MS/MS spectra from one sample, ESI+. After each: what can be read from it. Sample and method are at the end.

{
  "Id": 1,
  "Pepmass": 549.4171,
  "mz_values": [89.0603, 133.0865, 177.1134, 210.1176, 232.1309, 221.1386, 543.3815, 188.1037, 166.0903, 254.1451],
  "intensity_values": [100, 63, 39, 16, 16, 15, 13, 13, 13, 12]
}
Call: Fragments with one fitting formula: 133.0865 C6H13O3+, 89.0603 C4H9O2+. Observed at 12.7 min.

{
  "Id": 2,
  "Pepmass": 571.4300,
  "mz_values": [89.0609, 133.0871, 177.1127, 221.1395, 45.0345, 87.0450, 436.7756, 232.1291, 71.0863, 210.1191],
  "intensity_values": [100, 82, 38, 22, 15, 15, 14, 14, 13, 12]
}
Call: Fragments with one fitting formula: 133.0871 C6H13O3+, 87.0450 C4H7O2+, 71.0863 C5H11+. Observed at 12.7 min.

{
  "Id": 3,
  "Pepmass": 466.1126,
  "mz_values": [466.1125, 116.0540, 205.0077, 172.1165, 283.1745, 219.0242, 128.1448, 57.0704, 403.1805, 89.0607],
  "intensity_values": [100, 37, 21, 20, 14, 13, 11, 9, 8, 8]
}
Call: Fragments with one fitting formula: 89.0607 C4H9O2+, 57.0704 C4H9+. Observed at 11.9 min.

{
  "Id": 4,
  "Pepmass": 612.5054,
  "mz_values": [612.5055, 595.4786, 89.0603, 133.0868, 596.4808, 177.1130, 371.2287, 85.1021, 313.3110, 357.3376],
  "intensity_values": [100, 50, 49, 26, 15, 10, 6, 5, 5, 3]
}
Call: Composition C32H70NO9+; not identified further. Class: Organooxygen compounds. Observed at 12.0 min.
Assigned peaks: 85.1021 C6H13+; 313.3110 C20H41O2+; 371.2287 C16H35O9+; 612.5055 precursor

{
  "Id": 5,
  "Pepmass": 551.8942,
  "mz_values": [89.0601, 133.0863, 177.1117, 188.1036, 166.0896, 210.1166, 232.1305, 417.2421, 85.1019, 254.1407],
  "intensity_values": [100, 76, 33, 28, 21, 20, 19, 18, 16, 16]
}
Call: Fragments with one fitting formula: 89.0601 C4H9O2+, 85.1019 C6H13+. Observed at 12.7 min.

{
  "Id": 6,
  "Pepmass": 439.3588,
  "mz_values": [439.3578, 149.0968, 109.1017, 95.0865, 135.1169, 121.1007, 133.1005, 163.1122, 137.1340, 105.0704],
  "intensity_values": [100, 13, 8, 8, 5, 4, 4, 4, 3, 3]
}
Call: C30H47O2+; most likely C30H46O2 as [M+H]+. No structure assigned. Observed at 12.2 min.
Assigned peaks: 95.0865 C7H11+; 105.0704 C8H9+; 109.1017 C8H13+; 135.1169 C10H15+; 137.1340 C10H17+; 149.0968 C10H13O+; 163.1122 C11H15O+; 439.3578 precursor

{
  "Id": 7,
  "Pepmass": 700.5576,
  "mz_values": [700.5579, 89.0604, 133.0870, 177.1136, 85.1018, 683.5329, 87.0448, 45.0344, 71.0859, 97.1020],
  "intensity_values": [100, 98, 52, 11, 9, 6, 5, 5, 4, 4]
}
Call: Tentatively CCCCCCCCCCCCCCCCOCCOCCOCCOCCOCCOCCOCCOCCOCCOCCO or a related isomer (C36H74O11, [M+NH4]+). Observed at 11.9 min.
Possible structures for C36H74O11 [M+NH4]+ (probability): 50% CCCCCCCCCCCCCCCCOCCOCCOCCOCCOCCOCCOCCOCCOCCOCCO; 50% something else
Assigned peaks: 45.0344 C2H5O+; 71.0859 C5H11+; 85.1018 C6H13+; 87.0448 C4H7O2+; 89.0604 C4H9O2+; 97.1020 C7H13+; 133.0870 C6H13O3+; 177.1136 C8H17O4+; 683.5329 C36H75O11+ loss of NH3; 700.5579 precursor

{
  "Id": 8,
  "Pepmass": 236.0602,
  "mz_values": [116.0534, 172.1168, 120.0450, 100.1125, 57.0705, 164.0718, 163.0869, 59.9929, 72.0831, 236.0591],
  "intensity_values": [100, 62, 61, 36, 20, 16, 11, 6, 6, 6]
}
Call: Fragments with one fitting formula: 100.1125 C6H14N+, 57.0705 C4H9+. Observed at 11.7 min.

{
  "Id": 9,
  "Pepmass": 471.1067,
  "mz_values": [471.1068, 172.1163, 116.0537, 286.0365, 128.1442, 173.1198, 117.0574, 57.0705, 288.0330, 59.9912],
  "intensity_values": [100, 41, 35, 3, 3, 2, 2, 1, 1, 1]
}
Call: Likely aluminium adduct ion: AlC17H25O12Na+. Observed at 12.6 min.

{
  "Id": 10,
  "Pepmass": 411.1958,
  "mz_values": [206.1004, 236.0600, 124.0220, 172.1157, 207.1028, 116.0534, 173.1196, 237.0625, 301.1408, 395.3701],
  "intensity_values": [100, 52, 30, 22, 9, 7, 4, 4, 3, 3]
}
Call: The ion at 206.1004 would be the monomer if this is a proton-bound dimer. Tentative formulas, best first: C20H31N2O5S+ (66% of fragment height). Observed at 12.2 min.

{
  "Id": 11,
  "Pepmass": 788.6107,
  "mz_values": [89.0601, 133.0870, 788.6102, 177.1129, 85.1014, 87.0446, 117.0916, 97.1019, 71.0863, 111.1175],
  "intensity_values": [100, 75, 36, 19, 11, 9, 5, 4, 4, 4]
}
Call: Tentatively CCCCCCCCCCCCCCCCOCCOCCOCCOCCOCCOCCOCCOCCOCCOCCOCCOCCO or a related isomer (C40H82O13, [M+NH4]+). Class: Organooxygen compounds. Observed at 11.9 min.
Possible structures for C40H82O13 [M+NH4]+ (probability): 38% CCCCCCCCCCCCCCCCOCCOCCOCCOCCOCCOCCOCCOCCOCCOCCOCCOCCO; 5% CCCCCCCCC(CCCCCC)COCCOCCOCCOCCOCCOCCOCCOCCOCCOCCOCCOCCO; 4% CCCCCCCCCCCCC(CC)COCCOCCOCCOCCOCCOCCOCCOCCOCCOCCOCCOCCO; 53% something else
Assigned peaks: 85.1014 C6H13+; 87.0446 C4H7O2+; 89.0601 C4H9O2+; 97.1019 C7H13+; 117.0916 C6H13O2+; 133.0870 C6H13O3+; 177.1129 C8H17O4+; 788.6102 precursor

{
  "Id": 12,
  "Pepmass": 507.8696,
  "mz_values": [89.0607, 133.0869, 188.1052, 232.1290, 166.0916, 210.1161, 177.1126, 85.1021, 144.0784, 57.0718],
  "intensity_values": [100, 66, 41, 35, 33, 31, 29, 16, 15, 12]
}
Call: Fragments with one fitting formula: 133.0869 C6H13O3+, 89.0607 C4H9O2+, 85.1021 C6H13+. Observed at 12.8 min.

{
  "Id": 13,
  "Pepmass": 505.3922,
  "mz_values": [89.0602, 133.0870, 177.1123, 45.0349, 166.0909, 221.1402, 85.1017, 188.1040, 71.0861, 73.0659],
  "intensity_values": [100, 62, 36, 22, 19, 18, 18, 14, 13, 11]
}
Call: Best ion formula, uncertain: C31H53O5+. Observed at 12.8 min.
Assigned peaks: 71.0861 C5H11+; 73.0659 C4H9O+; 85.1017 C6H13+

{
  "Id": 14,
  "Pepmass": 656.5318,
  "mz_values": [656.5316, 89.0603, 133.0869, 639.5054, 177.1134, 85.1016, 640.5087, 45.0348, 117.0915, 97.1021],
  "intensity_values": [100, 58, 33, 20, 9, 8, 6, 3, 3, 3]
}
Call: Tentatively CCCCCCCCCCCCCCCCOCCOCCOCCOCCOCCOCCOCCOCCOCCO or a related isomer (C34H70O10, [M+NH4]+). Class: Organooxygen compounds. Observed at 12.0 min.
Possible structures for C34H70O10 [M+NH4]+ (probability): 66% CCCCCCCCCCCCCCCCOCCOCCOCCOCCOCCOCCOCCOCCOCCO; 34% something else
Assigned peaks: 85.1016 C6H13+; 97.1021 C7H13+; 117.0915 C6H13O2+; 639.5054 C34H71O10+ loss of NH3; 656.5316 precursor

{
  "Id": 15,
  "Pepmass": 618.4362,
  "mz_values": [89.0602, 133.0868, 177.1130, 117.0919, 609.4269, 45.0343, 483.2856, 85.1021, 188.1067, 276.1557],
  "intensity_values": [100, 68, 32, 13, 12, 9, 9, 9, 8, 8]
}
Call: Fragments with one fitting formula: 133.0868 C6H13O3+, 117.0919 C6H13O2+, 89.0602 C4H9O2+, 85.1021 C6H13+, 45.0343 C2H5O+. Observed at 12.6 min.

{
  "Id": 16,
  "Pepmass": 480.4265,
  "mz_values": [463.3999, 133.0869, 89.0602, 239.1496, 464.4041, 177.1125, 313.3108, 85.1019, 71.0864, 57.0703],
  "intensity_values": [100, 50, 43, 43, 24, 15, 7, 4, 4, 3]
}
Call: C26H58NO6+; most likely C26H54O6 as [M+NH4]+. No structure assigned. Observed at 12.0 min.
Possible structures for C26H54O6 [M+NH4]+ (probability): 46% 2-[2-[2-[2-(2-hexadecoxyethoxy)ethoxy]ethoxy]ethoxy]ethanol, CCCCCCCCCCCCCCCCOCCOCCOCCOCCOCCO; 54% something else
Assigned peaks: 71.0864 C5H11+; 85.1019 C6H13+; 239.1496 C10H23O6+

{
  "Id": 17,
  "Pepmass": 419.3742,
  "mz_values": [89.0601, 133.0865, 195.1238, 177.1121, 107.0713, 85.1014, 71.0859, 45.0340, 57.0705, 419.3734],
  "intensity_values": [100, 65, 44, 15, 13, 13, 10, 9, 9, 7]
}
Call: [M+H]+ of C24H50O5; probably 2-[2-[2-(2-hexadecoxyethoxy)ethoxy]ethoxy]ethanol, CCCCCCCCCCCCCCCCOCCOCCOCCOCCO or a near isomer. Observed at 12.1 min.
Possible structures for C24H50O5 [M+H]+ (probability): 74% 2-[2-[2-(2-hexadecoxyethoxy)ethoxy]ethoxy]ethanol, CCCCCCCCCCCCCCCCOCCOCCOCCOCCO; 26% something else
Assigned peaks: 45.0340 C2H5O+; 57.0705 C4H9+; 71.0859 C5H11+; 85.1014 C6H13+; 107.0713 C4H11O3+; 195.1238 C8H19O5+; 419.3734 precursor

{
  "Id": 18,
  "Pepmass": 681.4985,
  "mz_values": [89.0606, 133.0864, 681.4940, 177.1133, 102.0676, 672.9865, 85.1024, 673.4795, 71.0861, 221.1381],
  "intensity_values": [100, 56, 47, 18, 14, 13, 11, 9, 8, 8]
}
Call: Fragments with one fitting formula: 133.0864 C6H13O3+, 89.0606 C4H9O2+, 71.0861 C5H11+. Observed at 12.5 min.

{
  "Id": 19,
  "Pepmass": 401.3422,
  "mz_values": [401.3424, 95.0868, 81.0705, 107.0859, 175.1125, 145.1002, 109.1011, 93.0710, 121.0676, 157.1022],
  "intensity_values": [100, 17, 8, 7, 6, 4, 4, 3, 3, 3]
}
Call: [M+H]+ of C27H44O2; best candidate, uncertain: 7-Oxocholesterol, CC(C)CCCC(C)C1CCC2C3C(=O)C=C4CC(O)CCC4(C)C3CCC12C. Observed at 12.2 min.
Possible structures for C27H44O2 [M+H]+ (probability): 59% 7-Oxocholesterol, CC(C)CCCC(C)C1CCC2C3C(=O)C=C4CC(O)CCC4(C)C3CCC12C; 41% something else
Assigned peaks: 81.0705 C6H9+; 93.0710 C7H9+; 95.0868 C7H11+; 107.0859 C8H11+; 109.1011 C8H13+; 157.1022 C12H13+; 175.1125 C12H15O+; 401.3424 precursor

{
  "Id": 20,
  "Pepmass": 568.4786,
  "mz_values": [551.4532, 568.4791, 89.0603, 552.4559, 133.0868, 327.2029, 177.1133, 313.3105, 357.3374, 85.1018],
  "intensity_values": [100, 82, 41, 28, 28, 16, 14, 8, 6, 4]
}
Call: Tentatively CCCCCCCCCCCCCCCCOCCOCCOCCOCCOCCOCCOCCO or a related isomer (C30H62O8, [M+NH4]+). Observed at 12.0 min.
Possible structures for C30H62O8 [M+NH4]+ (probability): 66% CCCCCCCCCCCCCCCCOCCOCCOCCOCCOCCOCCOCCO; 34% something else
Assigned peaks: 85.1018 C6H13+; 327.2029 C14H31O8+; 551.4532 C30H63O8+ loss of NH3; 568.4791 precursor

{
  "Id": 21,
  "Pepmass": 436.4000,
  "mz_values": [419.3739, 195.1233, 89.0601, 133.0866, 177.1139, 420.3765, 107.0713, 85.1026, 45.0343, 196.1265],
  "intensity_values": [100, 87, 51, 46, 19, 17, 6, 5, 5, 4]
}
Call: [M+NH4]+ of C24H50O5; probably 2-[2-[2-(2-hexadecoxyethoxy)ethoxy]ethoxy]ethanol, CCCCCCCCCCCCCCCCOCCOCCOCCOCCO or a near isomer. Class: Organooxygen compounds. Observed at 12.0 min.
Possible structures for C24H50O5 [M+NH4]+ (probability): 71% 2-[2-[2-(2-hexadecoxyethoxy)ethoxy]ethoxy]ethanol, CCCCCCCCCCCCCCCCOCCOCCOCCOCCO; 29% something else
Assigned peaks: 45.0343 C2H5O+; 85.1026 C6H13+; 107.0713 C4H11O3+; 195.1233 C8H19O5+; 419.3739 C24H51O5+ loss of NH3

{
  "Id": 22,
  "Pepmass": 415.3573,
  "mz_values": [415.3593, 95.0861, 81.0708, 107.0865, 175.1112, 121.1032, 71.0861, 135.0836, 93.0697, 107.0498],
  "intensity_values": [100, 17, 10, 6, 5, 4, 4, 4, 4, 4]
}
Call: C28H47O2+; most likely C28H46O2 as [M+H]+. No structure assigned. Class: Steroids and steroid derivatives. Observed at 12.6 min.
Possible structures for C28H46O2 [M+H]+ (probability): 12% 7-Ketocampesterol, CC(C)C(C)CCC(C)C1CCC2C3C(=O)C=C4CC(O)CCC4(C)C3CCC12C; 10% CC(C)C(C)CCC(C)C1CCC2C3C(C=O)=C4CC(O)CCC4(C)C3CCC12C; 4% 5a-Campestan-3,6-dion, CC(C)C(C)CCC(C)C1CCC2C3CC(=O)C4CC(=O)CCC4(C)C3CCC12C; 4% CCC(CCCC1CCC2C3C(=O)C=C4CC(O)CCC4(C)C3CCC12C)C(C)C; 3% CC(CCCC(C)(C)C)C1CCC2C3C(=O)C=C4CC(O)CCC4(C)C3CCC12C; 67% something else
Assigned peaks: 71.0861 C5H11+; 81.0708 C6H9+; 93.0697 C7H9+; 95.0861 C7H11+; 107.0498 C7H7O+; 107.0865 C8H11+; 415.3593 precursor

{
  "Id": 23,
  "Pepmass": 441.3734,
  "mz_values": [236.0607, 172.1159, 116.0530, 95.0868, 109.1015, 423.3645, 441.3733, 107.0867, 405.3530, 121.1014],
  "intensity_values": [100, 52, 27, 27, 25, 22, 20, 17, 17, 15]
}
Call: C30H49O2+; most likely C30H48O2 as [M+H]+. No structure assigned. Observed at 11.8 min.

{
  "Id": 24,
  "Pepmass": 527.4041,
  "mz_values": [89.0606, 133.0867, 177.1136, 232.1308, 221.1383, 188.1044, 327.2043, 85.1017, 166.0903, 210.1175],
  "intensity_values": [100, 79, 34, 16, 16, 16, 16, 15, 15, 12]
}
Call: Fragments with one fitting formula: 133.0867 C6H13O3+, 89.0606 C4H9O2+, 85.1017 C6H13+. Observed at 12.7 min.

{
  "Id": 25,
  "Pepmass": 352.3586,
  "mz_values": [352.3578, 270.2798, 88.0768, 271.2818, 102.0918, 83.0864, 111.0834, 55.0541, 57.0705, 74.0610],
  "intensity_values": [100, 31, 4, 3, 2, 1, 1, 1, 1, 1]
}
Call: Tentatively N-cyclohexylheptadecanamide, CCCCCCCCCCCCCCCCC(=O)NC1CCCCC1 or a related isomer (C23H45NO, [M+H]+). Observed at 12.5 min.
Possible structures for C23H45NO [M+H]+ (probability): 68% N-cyclohexylheptadecanamide, CCCCCCCCCCCCCCCCC(=O)NC1CCCCC1; 32% something else
Assigned peaks: 83.0864 C6H11+; 88.0768 C4H10NO+; 102.0918 C5H12NO+; 270.2798 C17H36NO+ loss of C6H10; 352.3578 precursor

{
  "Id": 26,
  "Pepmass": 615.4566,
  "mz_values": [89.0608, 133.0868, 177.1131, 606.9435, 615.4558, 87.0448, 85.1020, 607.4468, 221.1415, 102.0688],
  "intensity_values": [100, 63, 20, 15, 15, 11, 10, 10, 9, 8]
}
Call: Fragments with one fitting formula: 133.0868 C6H13O3+, 89.0608 C4H9O2+, 87.0448 C4H7O2+, 85.1020 C6H13+. Observed at 12.6 min.

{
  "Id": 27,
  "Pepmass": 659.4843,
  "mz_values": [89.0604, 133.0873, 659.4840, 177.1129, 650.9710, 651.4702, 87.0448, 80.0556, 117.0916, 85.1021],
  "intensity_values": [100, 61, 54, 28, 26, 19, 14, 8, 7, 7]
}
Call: Fragments with one fitting formula: 133.0873 C6H13O3+, 117.0916 C6H13O2+, 89.0604 C4H9O2+, 87.0448 C4H7O2+, 85.1021 C6H13+. Observed at 12.6 min.

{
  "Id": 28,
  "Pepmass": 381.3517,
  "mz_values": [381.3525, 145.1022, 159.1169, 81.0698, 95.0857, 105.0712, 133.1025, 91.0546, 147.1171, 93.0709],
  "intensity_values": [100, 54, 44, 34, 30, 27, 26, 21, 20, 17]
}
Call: C28H45+; most likely C28H48O2 as [M+H-2H2O]+. No structure assigned. Observed at 12.4 min.
Assigned peaks: 81.0698 C6H9+; 91.0546 C7H7+; 93.0709 C7H9+; 95.0857 C7H11+; 105.0712 C8H9+; 133.1025 C10H13+; 145.1022 C11H13+; 147.1171 C11H15+; 159.1169 C12H15+; 381.3525 precursor

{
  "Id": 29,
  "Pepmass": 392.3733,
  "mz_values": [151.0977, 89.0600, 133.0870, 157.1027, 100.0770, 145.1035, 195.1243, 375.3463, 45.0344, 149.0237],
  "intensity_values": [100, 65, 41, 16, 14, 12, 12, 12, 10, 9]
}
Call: Fragments with one fitting formula: 151.0977 C6H15O4+, 133.0870 C6H13O3+, 89.0600 C4H9O2+. Observed at 12.1 min.

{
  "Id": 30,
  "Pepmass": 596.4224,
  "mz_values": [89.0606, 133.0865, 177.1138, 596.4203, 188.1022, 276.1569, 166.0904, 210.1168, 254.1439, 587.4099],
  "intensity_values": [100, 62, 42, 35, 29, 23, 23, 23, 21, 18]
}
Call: Fragments with one fitting formula: 133.0865 C6H13O3+, 89.0606 C4H9O2+. Observed at 12.7 min.

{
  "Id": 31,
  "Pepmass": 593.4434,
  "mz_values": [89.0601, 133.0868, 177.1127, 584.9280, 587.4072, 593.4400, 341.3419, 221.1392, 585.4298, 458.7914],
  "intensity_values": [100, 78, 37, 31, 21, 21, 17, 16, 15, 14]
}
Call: Fragments with one fitting formula: 133.0868 C6H13O3+, 89.0601 C4H9O2+. Observed at 12.6 min.

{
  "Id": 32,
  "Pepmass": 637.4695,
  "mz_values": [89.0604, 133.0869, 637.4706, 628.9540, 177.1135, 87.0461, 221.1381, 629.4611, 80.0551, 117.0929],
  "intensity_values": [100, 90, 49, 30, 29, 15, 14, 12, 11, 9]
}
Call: Fragments with one fitting formula: 133.0869 C6H13O3+, 89.0604 C4H9O2+. Observed at 12.6 min.

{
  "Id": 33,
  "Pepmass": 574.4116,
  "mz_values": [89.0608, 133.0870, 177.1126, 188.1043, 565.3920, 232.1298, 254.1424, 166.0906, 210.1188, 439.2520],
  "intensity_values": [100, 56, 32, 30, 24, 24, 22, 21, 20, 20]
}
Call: Fragments with one fitting formula: 133.0870 C6H13O3+, 89.0608 C4H9O2+. Observed at 12.7 min.

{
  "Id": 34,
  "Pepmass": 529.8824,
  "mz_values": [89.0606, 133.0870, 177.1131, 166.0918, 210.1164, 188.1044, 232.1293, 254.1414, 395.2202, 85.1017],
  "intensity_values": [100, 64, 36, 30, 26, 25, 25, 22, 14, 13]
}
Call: Fragments with one fitting formula: 133.0870 C6H13O3+, 89.0606 C4H9O2+, 85.1017 C6H13+. Observed at 12.8 min.

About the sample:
Species: Streptomyces sp. BRA-346
Mass spectrometer: ESI-qQTOF Impact II
Sample: method: positive mode UPLC-MS/MS; extract: ethyl acetate crude extract; treatment: procaine; dose: 100 uM
Title: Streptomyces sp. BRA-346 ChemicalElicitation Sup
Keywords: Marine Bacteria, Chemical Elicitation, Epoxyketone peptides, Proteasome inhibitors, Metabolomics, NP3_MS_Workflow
